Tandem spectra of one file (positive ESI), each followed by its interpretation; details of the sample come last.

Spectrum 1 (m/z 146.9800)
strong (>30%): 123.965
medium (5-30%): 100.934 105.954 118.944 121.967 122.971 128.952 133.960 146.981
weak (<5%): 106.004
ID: Likely inorganic or metal-containing ion. Confidence 0.80. Retention 860 s.

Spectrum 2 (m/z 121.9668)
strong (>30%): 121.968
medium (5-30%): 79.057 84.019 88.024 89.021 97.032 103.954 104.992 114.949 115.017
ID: Likely inorganic or metal-containing ion. A better scan would help confirm this. Confidence 0.72. Retention 863 s.

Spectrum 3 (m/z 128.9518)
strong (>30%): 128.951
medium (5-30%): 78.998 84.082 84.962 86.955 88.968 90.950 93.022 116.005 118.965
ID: Precursor loses CO2 to 84.962. Retention 865 s.

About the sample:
Organism: Mus musculus
MS platform: maXis 4G
Preparation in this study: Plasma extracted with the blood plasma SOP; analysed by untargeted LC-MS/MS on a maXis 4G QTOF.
Group: germ-free mouse
Dataset: Nobel twin study blood plasma
